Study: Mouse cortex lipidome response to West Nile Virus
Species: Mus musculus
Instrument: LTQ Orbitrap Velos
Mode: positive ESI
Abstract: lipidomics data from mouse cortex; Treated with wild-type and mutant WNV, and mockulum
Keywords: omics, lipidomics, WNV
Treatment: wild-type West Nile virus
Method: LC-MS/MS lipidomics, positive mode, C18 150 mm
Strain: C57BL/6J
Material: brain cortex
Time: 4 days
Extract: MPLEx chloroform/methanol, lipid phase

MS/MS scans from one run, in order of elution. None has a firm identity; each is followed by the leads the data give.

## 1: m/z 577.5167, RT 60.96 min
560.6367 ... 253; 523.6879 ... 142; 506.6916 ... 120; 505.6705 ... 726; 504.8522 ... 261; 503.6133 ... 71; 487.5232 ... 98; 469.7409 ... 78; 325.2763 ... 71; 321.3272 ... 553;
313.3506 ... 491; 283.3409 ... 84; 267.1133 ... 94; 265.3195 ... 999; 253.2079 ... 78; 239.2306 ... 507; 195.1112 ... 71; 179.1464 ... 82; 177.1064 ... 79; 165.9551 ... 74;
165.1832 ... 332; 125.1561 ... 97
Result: Ion formula probably C37H69O4+.

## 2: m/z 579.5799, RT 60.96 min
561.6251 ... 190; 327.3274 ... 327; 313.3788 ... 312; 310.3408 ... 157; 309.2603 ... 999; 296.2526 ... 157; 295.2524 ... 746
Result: Composition C37H75N2O2+; not identified further. This scan alone may not settle the call.

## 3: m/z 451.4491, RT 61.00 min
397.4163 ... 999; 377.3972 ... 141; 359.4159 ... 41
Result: Ion formula probably C30H59O2+. This ion alone may not settle the call.

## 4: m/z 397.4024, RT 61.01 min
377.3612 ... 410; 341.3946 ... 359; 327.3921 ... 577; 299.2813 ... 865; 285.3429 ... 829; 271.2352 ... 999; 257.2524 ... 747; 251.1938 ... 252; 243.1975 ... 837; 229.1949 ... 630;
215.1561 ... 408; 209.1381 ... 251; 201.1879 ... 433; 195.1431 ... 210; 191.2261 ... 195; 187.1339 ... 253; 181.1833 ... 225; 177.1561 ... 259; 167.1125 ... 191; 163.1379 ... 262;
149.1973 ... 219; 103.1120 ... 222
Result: Ion formula probably C26H53O2+. Some main peaks are unassigned, so the spectrum may be mixed.

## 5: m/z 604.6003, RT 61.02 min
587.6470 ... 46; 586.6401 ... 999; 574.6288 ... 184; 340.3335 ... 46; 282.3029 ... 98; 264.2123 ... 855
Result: Composition C40H78NO2+; not identified further. This scan alone may not settle the call. Some main peaks are unassigned, so the spectrum may be mixed.

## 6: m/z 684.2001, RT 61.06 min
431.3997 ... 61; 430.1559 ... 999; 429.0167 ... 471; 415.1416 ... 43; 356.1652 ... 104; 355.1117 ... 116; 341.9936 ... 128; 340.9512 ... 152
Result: Reads as siloxane background ion. This scan alone may not settle the call.

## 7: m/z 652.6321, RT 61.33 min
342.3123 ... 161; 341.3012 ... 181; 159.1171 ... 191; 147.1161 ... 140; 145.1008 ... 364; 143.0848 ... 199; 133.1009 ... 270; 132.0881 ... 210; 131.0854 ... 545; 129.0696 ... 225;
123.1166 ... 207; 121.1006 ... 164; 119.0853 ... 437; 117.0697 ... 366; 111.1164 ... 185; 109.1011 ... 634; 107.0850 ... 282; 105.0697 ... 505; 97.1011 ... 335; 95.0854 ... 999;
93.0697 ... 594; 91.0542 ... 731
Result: By mass alone: 159.1171 C12H15+, 147.1161 C11H15+, 145.1008 C11H13+, 143.0848 C11H11+, 133.1009 C10H13+, 131.0854 C10H11+, 129.0696 C10H9+, 123.1166 C9H15+, 121.1006 C9H13+, 119.0853 C9H11+, 117.0697 C9H9+, 111.1164 C8H15+, 109.1011 C8H13+, 107.0850 C8H11+, 105.0697 C8H9+, 97.1011 C7H13+, 95.0854 C7H11+, 93.0697 C7H9+, 91.0542 C7H7+. Often a marker: 91.0542 (benzyl or tropylium); isomers are possible.

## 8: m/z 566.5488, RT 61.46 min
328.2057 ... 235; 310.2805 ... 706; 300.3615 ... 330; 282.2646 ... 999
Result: Ion formula probably C36H72NO3+. This scan alone may not settle the call. Some main peaks are unassigned, so the spectrum may be mixed.
